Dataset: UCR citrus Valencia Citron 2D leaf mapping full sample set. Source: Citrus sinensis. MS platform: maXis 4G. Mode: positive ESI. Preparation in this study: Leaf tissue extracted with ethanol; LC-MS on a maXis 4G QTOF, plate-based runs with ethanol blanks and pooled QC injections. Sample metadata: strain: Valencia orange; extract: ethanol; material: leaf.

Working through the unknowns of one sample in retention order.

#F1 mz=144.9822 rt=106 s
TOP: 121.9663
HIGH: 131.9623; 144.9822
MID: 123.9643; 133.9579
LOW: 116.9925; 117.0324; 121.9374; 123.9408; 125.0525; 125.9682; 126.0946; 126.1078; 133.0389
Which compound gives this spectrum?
Likely inorganic or metal-containing ion. (p = 0.80)

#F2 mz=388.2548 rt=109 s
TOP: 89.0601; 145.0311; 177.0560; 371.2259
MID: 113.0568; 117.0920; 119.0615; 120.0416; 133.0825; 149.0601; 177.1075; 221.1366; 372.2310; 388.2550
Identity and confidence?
Ion formula C16H38NO9+; adduct and structure open. This scan alone may not settle the call.

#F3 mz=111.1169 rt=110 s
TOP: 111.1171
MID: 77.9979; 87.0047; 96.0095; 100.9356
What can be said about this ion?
Ion formula probably C8H15+.

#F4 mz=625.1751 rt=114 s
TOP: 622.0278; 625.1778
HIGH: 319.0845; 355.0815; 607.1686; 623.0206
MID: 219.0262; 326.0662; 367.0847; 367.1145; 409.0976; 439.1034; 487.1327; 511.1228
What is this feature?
Ion formula C28H33O16+; adduct and structure open. (p = 0.94).
Peaks: m/z 319.0845 C9H19O12+; m/z 355.0815 C19H15O7+; m/z 367.0847 C13H19O12+; m/z 367.1145 C21H19O6+; m/z 409.0976 C15H21O13+; m/z 439.1034 C16H23O14+; m/z 511.1228 C26H23O11+; m/z 607.1686 C28H31O15+; m/z 625.1778 precursor

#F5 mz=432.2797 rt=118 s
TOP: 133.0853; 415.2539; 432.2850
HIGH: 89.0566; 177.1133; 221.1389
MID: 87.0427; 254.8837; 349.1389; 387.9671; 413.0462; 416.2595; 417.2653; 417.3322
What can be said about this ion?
Losses from the precursor: NH3 to 415.2539. No formula scored well. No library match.

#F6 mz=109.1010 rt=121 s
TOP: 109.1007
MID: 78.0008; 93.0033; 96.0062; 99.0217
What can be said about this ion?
Ion formula C8H13+; adduct and structure open. This scan alone may not settle the call.

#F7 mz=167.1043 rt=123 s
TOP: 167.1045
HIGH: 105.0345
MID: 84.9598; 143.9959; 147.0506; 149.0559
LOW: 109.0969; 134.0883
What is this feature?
Ion formula probably C8H16NaO2+. This scan alone may not settle the call.

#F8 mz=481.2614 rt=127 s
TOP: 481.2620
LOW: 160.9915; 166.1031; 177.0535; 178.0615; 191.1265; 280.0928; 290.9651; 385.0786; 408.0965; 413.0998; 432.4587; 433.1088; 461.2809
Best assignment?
Ion formula probably C20H42NaO11+. This ion alone may not settle the call.

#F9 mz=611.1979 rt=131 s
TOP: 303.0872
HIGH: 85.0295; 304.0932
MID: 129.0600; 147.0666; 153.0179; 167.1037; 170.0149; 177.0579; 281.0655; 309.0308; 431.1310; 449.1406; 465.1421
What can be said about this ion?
Tentatively Hesperidin, COc1ccc(C2CC(=O)c3c(O)cc(OC4OC(COC5OC(C)C(O)C(O)C5O)C(O)C(O)C4O)cc3O2)cc1O or a related isomer (C28H34O15, [M+H]+). Class: Flavonoids. (p = 0.64).
Peaks: m/z 85.0295 C4H5O2+; m/z 153.0179 C7H5O4+; m/z 281.0655 C13H13O7+; m/z 303.0872 C16H15O6+; m/z 431.1310 C22H23O9+; m/z 449.1406 C22H25O10+

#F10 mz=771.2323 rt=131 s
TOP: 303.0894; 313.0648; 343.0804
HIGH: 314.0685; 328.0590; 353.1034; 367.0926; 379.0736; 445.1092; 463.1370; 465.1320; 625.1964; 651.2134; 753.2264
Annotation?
Ion formula probably C34H43O20+. (p = 0.80).
Peaks: m/z 303.0894 C9H19O11+; m/z 343.0804 C18H15O7+; m/z 353.1034 C20H17O6+; m/z 367.0926 C24H15O4+; m/z 445.1092 C22H21O10+; m/z 625.1964 C25H37O18+; m/z 651.2134 C27H39O18+; m/z 753.2264 C34H41O19+

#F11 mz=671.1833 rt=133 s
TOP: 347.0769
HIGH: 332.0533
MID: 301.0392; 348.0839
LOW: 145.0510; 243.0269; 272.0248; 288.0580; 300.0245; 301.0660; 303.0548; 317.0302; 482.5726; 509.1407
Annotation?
C29H35O18+; most likely C29H34O18 as [M+H]+. No structure assigned. Class: Flavonoids. (p = 0.93).
Candidates for C29H34O18 [M+H]+, with the chance of each: COc1cc(-c2oc3cc(O)c(OC)c(O)c3c(=O)c2OC2OC(COC3OC(CO)C(O)C(O)C3O)C(O)C(O)C2O)ccc1O: 0.08; Limocitrin 3-O-sophoroside, COc1cc(-c2oc3c(OC)c(O)cc(O)c3c(=O)c2OC2OC(CO)C(O)C(O)C2OC2OC(CO)C(O)C(O)C2O)ccc1O: 0.03; COc1cc(-c2oc3c(OC)c(O)cc(O)c3c(=O)c2OC2OC(COC3OC(CO)C(O)C(O)C3O)C(O)C(O)C2O)ccc1O (in silico): 0.03; none of these: 0.86
Peaks: m/z 301.0392 C8H13O12+; m/z 347.0769 C17H15O8+

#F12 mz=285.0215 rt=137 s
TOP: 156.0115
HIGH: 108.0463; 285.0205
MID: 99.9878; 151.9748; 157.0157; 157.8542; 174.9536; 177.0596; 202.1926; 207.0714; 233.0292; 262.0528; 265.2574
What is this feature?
[M+H]+ of C10H9ClN4O2S; probably Sulfachloropyridazine, Nc1ccc(S(=O)(=O)Nc2ccc(Cl)nn2)cc1 or a near isomer. Class: Benzene and substituted derivatives. This scan alone may not settle the call. (p = 0.77).
Candidates for C10H9ClN4O2S [M+H]+, with the chance of each: Sulfachloropyridazine, Nc1ccc(S(=O)(=O)Nc2ccc(Cl)nn2)cc1: 0.30; Sulfaclozine, Nc1ccc(S(=O)(=O)Nc2cncc(Cl)n2)cc1: 0.21; sulfachlorpyrazine, Nc1ccc(S(=O)(=O)Nc2cnc(Cl)cn2)cc1: 0.03; none of these: 0.46
Peaks: m/z 156.0115 C6H6NO2S+; m/z 285.0205 precursor

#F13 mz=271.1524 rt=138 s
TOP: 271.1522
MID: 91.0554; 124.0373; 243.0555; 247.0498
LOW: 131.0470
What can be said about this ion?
Ion formula probably C12H24NaO5+. This ion alone may not settle the call.

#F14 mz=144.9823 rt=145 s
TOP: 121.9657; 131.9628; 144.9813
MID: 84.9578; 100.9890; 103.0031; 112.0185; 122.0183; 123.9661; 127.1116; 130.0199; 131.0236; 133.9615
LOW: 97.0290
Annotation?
Likely inorganic or metal-containing ion. (p = 0.80)

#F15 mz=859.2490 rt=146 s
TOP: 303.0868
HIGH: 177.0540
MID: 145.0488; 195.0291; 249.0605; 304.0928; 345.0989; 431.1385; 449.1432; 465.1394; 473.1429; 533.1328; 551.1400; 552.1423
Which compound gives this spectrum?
C37H47O23+; most likely C37H46O23 as [M+H]+. No structure assigned. (p = 0.78).
Peaks: m/z 145.0488 C6H9O4+; m/z 177.0540 C10H9O3+; m/z 195.0291 C9H7O5+; m/z 249.0605 C9H13O8+; m/z 303.0868 C16H15O6+; m/z 345.0989 C11H21O12+; m/z 449.1432 C22H25O10+; m/z 465.1394 C22H25O11+; m/z 473.1429 C24H25O10+; m/z 533.1328 C18H29O18+

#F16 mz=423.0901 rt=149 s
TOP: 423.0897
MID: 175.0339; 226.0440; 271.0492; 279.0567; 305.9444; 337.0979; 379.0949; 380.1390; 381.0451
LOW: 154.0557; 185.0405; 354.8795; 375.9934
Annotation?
Ion formula probably C17H20NaO11+. This scan alone may not settle the call.

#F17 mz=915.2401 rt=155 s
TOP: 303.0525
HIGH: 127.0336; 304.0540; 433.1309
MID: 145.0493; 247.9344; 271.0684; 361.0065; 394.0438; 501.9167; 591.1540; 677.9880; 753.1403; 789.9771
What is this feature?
Ion formula probably C39H47O25+. (p = 0.80).
Peaks: m/z 145.0493 C6H9O4+; m/z 303.0525 C8H15O12+; m/z 361.0065 C5H13O18+; m/z 433.1309 C18H25O12+; m/z 591.1540 C24H31O17+

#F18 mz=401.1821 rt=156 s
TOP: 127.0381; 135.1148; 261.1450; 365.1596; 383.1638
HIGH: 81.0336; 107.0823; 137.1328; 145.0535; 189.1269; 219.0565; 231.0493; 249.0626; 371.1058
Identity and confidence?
Ion formula probably C19H29O9+. This scan alone may not settle the call. Some main peaks are unassigned, so the spectrum may be mixed.

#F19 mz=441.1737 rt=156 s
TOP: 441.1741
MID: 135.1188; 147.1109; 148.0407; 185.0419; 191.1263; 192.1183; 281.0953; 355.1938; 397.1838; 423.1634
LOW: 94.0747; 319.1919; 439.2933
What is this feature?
Ion formula probably C19H30NaO10+. This scan alone may not settle the call.

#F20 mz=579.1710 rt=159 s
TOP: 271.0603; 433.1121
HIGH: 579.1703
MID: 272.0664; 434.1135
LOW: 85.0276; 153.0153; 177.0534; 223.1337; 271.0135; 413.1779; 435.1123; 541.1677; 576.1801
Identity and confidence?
Tentatively Isorhoifolin, CC1OC(OCC2OC(Oc3cc(O)c4c(=O)cc(-c5ccc(O)cc5)oc4c3)C(O)C(O)C2O)C(O)C(O)C1O or a related isomer (C27H30O14, [M+H]+). (p = 0.68).
Candidates for C27H30O14 [M+H]+, with the chance of each: Isorhoifolin, CC1OC(OCC2OC(Oc3cc(O)c4c(=O)cc(-c5ccc(O)cc5)oc4c3)C(O)C(O)C2O)C(O)C(O)C1O: 0.68; none of these: 0.32
Peaks: m/z 271.0603 C15H11O5+; m/z 433.1121 C21H21O10+; m/z 579.1703 precursor

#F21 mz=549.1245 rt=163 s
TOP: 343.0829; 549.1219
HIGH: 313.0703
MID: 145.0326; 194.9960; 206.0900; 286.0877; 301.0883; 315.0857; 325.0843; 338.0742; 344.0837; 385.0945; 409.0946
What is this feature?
Ion formula probably C25H25O14+. (p = 0.80).
Peaks: m/z 301.0883 C13H17O8+; m/z 313.0703 C17H13O6+; m/z 315.0857 C17H15O6+; m/z 325.0843 C22H13O3+; m/z 343.0829 C18H15O7+; m/z 549.1219 precursor

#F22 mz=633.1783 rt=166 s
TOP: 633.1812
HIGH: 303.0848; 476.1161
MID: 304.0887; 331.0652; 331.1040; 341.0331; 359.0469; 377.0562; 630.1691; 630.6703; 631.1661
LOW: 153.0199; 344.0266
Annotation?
[M+Na]+ of C28H34O15; probably COc1cc(C2CC(=O)c3c(O)cc(OC4OC(CO)C(O)C(O)C4OC4OC(C)C(O)C(O)C4O)cc3O2)ccc1O or a near isomer. (p = 0.79).
Candidates for C28H34O15 [M+Na]+, with the chance of each: Hesperidin, COc1ccc(C2CC(=O)c3c(O)cc(OC4OC(COC5OC(C)C(O)C(O)C5O)C(O)C(O)C4O)cc3O2)cc1O: 0.30; Neohesperidin, COc1ccc(C2CC(=O)c3c(O)cc(OC4OC(CO)C(O)C(O)C4OC4OC(C)C(O)C(O)C4O)cc3O2)cc1O: 0.09; Clematin, COc1cc(C2CC(=O)c3c(O)cc(OC4OC(COC5OC(C)C(O)C(O)C5O)C(O)C(O)C4O)cc3O2)ccc1O: 0.07; COc1cc(C2CC(=O)c3c(O)cc(OC4OC(CO)C(O)C(O)C4OC4OC(C)C(O)C(O)C4O)cc3O2)ccc1O: 0.05; COc1ccc(C=CC(=O)c2c(O)cc(OC3OC(CO)C(O)C(O)C3OC3OC(C)C(O)C(O)C3O)cc2O)cc1O: 0.04; none of these: 0.45
Peaks: m/z 331.1040 C14H19O9+; m/z 359.0469 C10H15O14+; m/z 377.0562 C10H17O15+; m/z 633.1812 precursor

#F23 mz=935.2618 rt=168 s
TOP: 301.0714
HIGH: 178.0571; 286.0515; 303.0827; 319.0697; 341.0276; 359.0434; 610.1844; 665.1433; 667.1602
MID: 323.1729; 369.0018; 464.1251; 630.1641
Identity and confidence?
Ion formula probably C39H51O26+. (p = 0.66).
Candidates for C39H50O26 [M+H]+, with the chance of each: CC1OC(OC2C(O)C(CO)OC(OCC3OC(Oc4c(-c5ccc(O)c(O)c5)oc5cc(O)cc(O)c5c4=O)C(O)C(O)C3O)C2O)C(O)C(OC2OC(CO)C(O)C(O)C2O)C1O: 0.07; COc1c(O)cc2c(=O)c(-c3ccccc3OC3OC(CO)C(O)(C4OCC(O)C(O)C4O)C(O)(OC4OC(CO)C(O)C(O)C4O)C3O)coc2c1OC1OC(CO)C(O)C(O)C1O: 0.07; CC1OC(OCC2OC(OC3C(OC4C(Oc5c(-c6ccc(O)c(O)c6)oc6cc(O)cc(O)c6c5=O)OC(CO)C(O)C4O)OC(CO)C(O)C3O)C(O)C(O)C2O)C(O)C(O)C1O: 0.07; CC1OC(OCC2OC(Oc3c(-c4ccc(O)c(O)c4)oc4cc(OC5OC(CO)C(O)C(O)C5OC5OC(CO)C(O)C(O)C5O)cc(O)c4c3=O)C(O)C(O)C2O)C(O)C(O)C1O: 0.05; none of these: 0.74
Peaks: m/z 301.0714 C16H13O6+; m/z 341.0276 C17H9O8+; m/z 359.0434 C10H15O14+; m/z 665.1433 C22H33O23+

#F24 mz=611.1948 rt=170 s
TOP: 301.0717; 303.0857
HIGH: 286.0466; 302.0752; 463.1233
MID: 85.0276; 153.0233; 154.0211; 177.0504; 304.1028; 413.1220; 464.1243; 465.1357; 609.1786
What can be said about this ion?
[M+H]+ of C28H34O15; probably Hesperidin, COc1ccc(C2CC(=O)c3c(O)cc(OC4OC(COC5OC(C)C(O)C(O)C5O)C(O)C(O)C4O)cc3O2)cc1O or a near isomer. Class: Flavonoids. (p = 0.79).
Candidates for C28H34O15 [M+H]+, with the chance of each: Hesperidin, COc1ccc(C2CC(=O)c3c(O)cc(OC4OC(COC5OC(C)C(O)C(O)C5O)C(O)C(O)C4O)cc3O2)cc1O: 0.34; Neohesperidin, COc1ccc(C2CC(=O)c3c(O)cc(OC4OC(CO)C(O)C(O)C4OC4OC(C)C(O)C(O)C4O)cc3O2)cc1O: 0.04; Clematin, COc1cc(C2CC(=O)c3c(O)cc(OC4OC(COC5OC(C)C(O)C(O)C5O)C(O)C(O)C4O)cc3O2)ccc1O: 0.04; COc1ccc(C=CC(=O)c2c(O)cc(OC3OC(CO)C(O)C(O)C3OC3OC(C)C(O)C(O)C3O)cc2O)cc1O: 0.04; none of these: 0.54
Peaks: m/z 85.0276 C4H5O2+; m/z 301.0717 C16H13O6+; m/z 303.0857 C16H15O6+; m/z 413.1220 C22H21O8+; m/z 463.1233 C22H23O11+; m/z 465.1357 C22H25O11+

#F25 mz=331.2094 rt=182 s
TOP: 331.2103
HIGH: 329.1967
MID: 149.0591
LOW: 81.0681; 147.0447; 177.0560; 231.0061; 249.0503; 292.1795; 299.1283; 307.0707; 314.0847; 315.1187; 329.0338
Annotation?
Ion formula C15H32NaO6+; adduct and structure open. This ion alone may not settle the call.

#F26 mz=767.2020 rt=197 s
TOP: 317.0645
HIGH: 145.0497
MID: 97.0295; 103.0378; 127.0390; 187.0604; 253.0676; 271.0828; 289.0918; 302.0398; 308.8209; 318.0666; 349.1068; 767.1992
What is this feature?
C34H39O20+; most likely C34H38O20 as [M+H]+. No structure assigned. (p = 0.83).
Candidates for C34H38O20 [M+H]+, with the chance of each: COc1cc(-c2oc3cc(O)cc(O)c3c(=O)c2OC2OC(COC(=O)CC(C)(O)CC(=O)O)C(O)C(O)C2OC2OC(C)C(=O)C(O)C2O)ccc1O (in silico): 0.11; none of these: 0.89
Peaks: m/z 97.0295 C5H5O2+; m/z 103.0378 C4H7O3+; m/z 127.0390 C6H7O3+; m/z 145.0497 C6H9O4+; m/z 187.0604 C8H11O5+; m/z 289.0918 C12H17O8+; m/z 317.0645 C16H13O7+; m/z 349.1068 C21H17O5+; m/z 767.1992 precursor

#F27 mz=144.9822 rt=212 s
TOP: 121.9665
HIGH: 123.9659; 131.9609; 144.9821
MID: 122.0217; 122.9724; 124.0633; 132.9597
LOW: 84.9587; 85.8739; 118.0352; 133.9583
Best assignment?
Likely inorganic or metal-containing ion. (p = 0.80)

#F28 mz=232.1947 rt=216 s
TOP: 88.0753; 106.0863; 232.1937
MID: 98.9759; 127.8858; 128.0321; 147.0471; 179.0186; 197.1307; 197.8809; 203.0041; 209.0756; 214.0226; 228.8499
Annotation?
No formula scored well. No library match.

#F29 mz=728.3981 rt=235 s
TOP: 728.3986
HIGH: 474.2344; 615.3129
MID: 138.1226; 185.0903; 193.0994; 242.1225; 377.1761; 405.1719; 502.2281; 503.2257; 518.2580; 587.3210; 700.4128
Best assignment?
Ion formula probably C36H54N7O9+. (p = 0.53).
Candidates for C36H53N7O9 [M+H]+, with the chance of each: CC(C)CC1NC(=O)C(Cc2ccc(O)cc2)NC(=O)CNC(=O)C(CO)NC(=O)C2CCCN2C(=O)C2CCCN2C(=O)C(CC(C)C)NC1=O: 0.20; Citrusin III, CC(C)CC1NC(=O)C2CCCN2C(=O)C(CO)NC(=O)CNC(=O)C(Cc2ccc(O)cc2)NC(=O)C2CCCN2C(=O)C(CC(C)C)NC1=O: 0.04; none of these: 0.76
Peaks: m/z 193.0994 C15H13+; m/z 728.3986 precursor
